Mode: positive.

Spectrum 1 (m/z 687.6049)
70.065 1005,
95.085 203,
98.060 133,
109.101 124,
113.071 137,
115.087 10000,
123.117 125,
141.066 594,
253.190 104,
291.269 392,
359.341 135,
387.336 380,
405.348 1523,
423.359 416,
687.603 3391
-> Tentative composition C43H79N2O4+. Retention time: 20.8 min.
Peak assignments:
- 70.065 C4H8N+
- 115.087 C5H11N2O+
- 141.066 C6H9N2O2+
- 405.348 C25H45N2O2+
- 423.359 C25H47N2O3+
- 687.603 precursor

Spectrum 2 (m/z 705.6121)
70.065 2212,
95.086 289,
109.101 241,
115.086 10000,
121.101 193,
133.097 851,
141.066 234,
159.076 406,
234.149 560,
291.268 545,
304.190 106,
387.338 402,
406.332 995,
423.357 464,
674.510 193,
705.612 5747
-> Likely formula C43H80N2O5 ([M+H]+, ion C43H81N2O5+). Retention time: 20.3 min.
Structure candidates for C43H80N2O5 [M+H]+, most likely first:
- 17% CCCCCCCCC=CCCCCCCCC(=O)OC(C=CCCCCCCCC)CCCCCCCCC(=O)NC(CCCN)C(=O)O
- 8% CCCCCCCCC=CCCCCCCCC(=O)OC(CCCCCCCC=CCCCCCCCC)CC(=O)NC(CCCN)C(=O)O (in silico)
- 4% CCCCCCC=CCC=CCCCCCCCCCC(=O)OC(CCCCCCCC)CCCCCCCC(=O)NC(CCCN)C(=O)O
- 71% other
Peak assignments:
- 70.065 C4H8N+
- 115.086 C5H11N2O+
- 133.097 C5H13N2O2+
- 159.076 C6H11N2O3+
- 234.149 C14H20NO2+
- 291.268 C20H35O+
- 387.338 C25H43N2O+
- 406.332 C25H44NO3+
- 423.357 C25H47N2O3+
- 705.612 precursor

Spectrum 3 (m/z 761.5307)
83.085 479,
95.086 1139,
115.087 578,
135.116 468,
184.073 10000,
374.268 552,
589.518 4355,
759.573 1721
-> Small ions: 115.087 C5H11N2O+, 95.086 C7H11+. Formula: undetermined. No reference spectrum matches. Retention time: 20.6 min.

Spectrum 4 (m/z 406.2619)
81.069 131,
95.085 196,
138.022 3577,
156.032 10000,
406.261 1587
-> Tentative composition C20H40NO5S+. Retention time: 11.1 min.
Peak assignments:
- 138.022 C3H8NO3S+
- 156.032 C3H10NO4S+
- 406.261 precursor

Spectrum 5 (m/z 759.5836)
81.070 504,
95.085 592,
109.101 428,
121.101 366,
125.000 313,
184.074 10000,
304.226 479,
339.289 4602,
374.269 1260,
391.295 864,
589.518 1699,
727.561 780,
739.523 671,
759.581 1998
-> Small ions: 95.085 C7H11+, 81.070 C6H9+. Formula: undetermined. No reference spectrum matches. Retention time: 20.6 min.

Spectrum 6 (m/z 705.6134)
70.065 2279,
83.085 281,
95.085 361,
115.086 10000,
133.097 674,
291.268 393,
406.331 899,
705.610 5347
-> Likely formula C43H80N2O5 ([M+H]+, ion C43H81N2O5+). Retention time: 15.0 min.
Structure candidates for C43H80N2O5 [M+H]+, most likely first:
- 17% CCCCCCCCC=CCCCCCCCC(=O)OC(C=CCCCCCCCC)CCCCCCCCC(=O)NC(CCCN)C(=O)O
- 8% CCCCCCCCC=CCCCCCCCC(=O)OC(CCCCCCCC=CCCCCCCCC)CC(=O)NC(CCCN)C(=O)O (in silico)
- 4% CCCCCCC=CCC=CCCCCCCCCCC(=O)OC(CCCCCCCC)CCCCCCCC(=O)NC(CCCN)C(=O)O
- 71% other
Peak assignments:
- 70.065 C4H8N+
- 115.086 C5H11N2O+
- 133.097 C5H13N2O2+
- 406.331 C25H44NO3+
- 705.610 precursor

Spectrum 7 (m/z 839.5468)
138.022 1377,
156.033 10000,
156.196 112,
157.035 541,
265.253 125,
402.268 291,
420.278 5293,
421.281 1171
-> Tentative composition C42H83N2O10S2+. Retention time: 11.5 min.
Peak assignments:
- 138.022 C3H8NO3S+
- 156.033 C3H10NO4S+
- 420.278 C21H42NO5S+

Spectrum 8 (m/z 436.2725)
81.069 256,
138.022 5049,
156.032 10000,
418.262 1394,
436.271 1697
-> Tentative composition C21H42NO6S+. Retention time: 11.0 min.
Peak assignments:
- 138.022 C3H8NO3S+
- 156.032 C3H10NO4S+
- 418.262 C21H40NO5S+ (loss of H2O)
- 436.271 precursor

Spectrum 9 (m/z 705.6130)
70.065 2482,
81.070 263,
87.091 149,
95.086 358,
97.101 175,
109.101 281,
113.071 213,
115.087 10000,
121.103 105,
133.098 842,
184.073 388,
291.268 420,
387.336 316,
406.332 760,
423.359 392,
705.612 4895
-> Likely formula C43H80N2O5 ([M+H]+, ion C43H81N2O5+). Retention time: 15.7 min.
Structure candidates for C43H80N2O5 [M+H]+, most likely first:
- 17% CCCCCCCCC=CCCCCCCCC(=O)OC(C=CCCCCCCCC)CCCCCCCCC(=O)NC(CCCN)C(=O)O
- 8% CCCCCCCCC=CCCCCCCCC(=O)OC(CCCCCCCC=CCCCCCCCC)CC(=O)NC(CCCN)C(=O)O (in silico)
- 4% CCCCCCC=CCC=CCCCCCCCCCC(=O)OC(CCCCCCCC)CCCCCCCC(=O)NC(CCCN)C(=O)O
- 71% other
Peak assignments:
- 70.065 C4H8N+
- 115.087 C5H11N2O+
- 133.098 C5H13N2O2+
- 291.268 C20H35O+
- 406.332 C25H44NO3+
- 705.612 precursor

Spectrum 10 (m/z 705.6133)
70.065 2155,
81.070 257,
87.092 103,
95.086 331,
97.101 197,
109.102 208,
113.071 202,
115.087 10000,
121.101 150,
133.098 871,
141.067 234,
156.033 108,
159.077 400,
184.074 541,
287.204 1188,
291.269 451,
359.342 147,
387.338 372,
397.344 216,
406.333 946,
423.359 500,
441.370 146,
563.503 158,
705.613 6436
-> Likely formula C43H80N2O5 ([M+H]+, ion C43H81N2O5+). Retention time: 16.4 min.
Structure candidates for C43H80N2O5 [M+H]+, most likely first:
- 17% CCCCCCCCC=CCCCCCCCC(=O)OC(C=CCCCCCCCC)CCCCCCCCC(=O)NC(CCCN)C(=O)O
- 8% CCCCCCCCC=CCCCCCCCC(=O)OC(CCCCCCCC=CCCCCCCCC)CC(=O)NC(CCCN)C(=O)O (in silico)
- 4% CCCCCCC=CCC=CCCCCCCCCCC(=O)OC(CCCCCCCC)CCCCCCCC(=O)NC(CCCN)C(=O)O
- 71% other
Peak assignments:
- 70.065 C4H8N+
- 115.087 C5H11N2O+
- 133.098 C5H13N2O2+
- 159.077 C6H11N2O3+
- 291.269 C20H35O+
- 406.333 C25H44NO3+
- 423.359 C25H47N2O3+
- 705.613 precursor

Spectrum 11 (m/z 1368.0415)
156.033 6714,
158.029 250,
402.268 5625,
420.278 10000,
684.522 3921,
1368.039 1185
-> Tentative composition C78H147N2O12S2+. Another ion of the same compound would help confirm this. Retention time: 18.1 min.
Peak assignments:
- 156.033 C3H10NO4S+
- 402.268 C21H40NO4S+
- 420.278 C21H42NO5S+
- 1368.039 precursor

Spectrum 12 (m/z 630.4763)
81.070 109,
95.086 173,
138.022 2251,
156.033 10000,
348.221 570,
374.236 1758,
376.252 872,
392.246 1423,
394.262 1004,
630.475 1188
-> Tentative composition C35H68NO6S+. Retention time: 17.0 min.
Peak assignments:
- 138.022 C3H8NO3S+
- 156.033 C3H10NO4S+
- 348.221 C17H34NO4S+
- 374.236 C19H36NO4S+
- 376.252 C19H38NO4S+
- 392.246 C19H38NO5S+
- 394.262 C19H40NO5S+
- 630.475 precursor

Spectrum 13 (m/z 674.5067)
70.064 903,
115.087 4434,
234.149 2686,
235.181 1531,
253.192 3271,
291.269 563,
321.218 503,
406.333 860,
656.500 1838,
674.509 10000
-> Small ions: 115.087 C5H11N2O+, 70.064 C4H8N+. Tentative formulas, best first: C39H68N3O6+ 0.27. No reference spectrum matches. Retention time: 20.7 min.

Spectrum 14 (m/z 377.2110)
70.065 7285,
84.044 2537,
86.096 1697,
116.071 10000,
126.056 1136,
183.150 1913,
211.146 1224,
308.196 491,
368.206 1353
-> Small ions: 126.056 C6H8NO2+, 116.071 C5H10NO2+, 86.096 C5H12N+, 84.044 C4H6NO+, 70.065 C4H8N+. Formula: undetermined. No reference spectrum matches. Retention time: 5.2 min.

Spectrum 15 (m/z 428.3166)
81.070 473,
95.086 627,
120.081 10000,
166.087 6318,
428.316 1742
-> A weak lead: FA 18:2 amide of phenylalanine, C27H41NO3, [M+H]+. Retention time: 16.3 min.
Peak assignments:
- 81.070 C6H9+
- 95.086 C7H11+
- 120.081 C8H10N+
- 166.087 C9H12NO2+
- 428.316 precursor

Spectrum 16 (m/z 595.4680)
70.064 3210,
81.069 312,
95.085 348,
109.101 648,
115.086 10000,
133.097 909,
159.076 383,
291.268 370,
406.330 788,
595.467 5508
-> Likely formula C34H62N2O6 ([M+H]+, ion C34H63N2O6+). Retention time: 20.0 min.
Peak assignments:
- 70.064 C4H8N+
- 109.101 C8H13+
- 115.086 C5H11N2O+
- 133.097 C5H13N2O2+
- 406.330 C25H44NO3+
- 595.467 precursor

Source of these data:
Organism: Thalassobius
Instrument: impact II
Preparation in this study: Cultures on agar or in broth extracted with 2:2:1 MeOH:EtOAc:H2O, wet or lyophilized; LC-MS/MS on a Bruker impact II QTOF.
Strain: Cn-5-15
Extract: Lyophilized
Medium: agar
Dataset: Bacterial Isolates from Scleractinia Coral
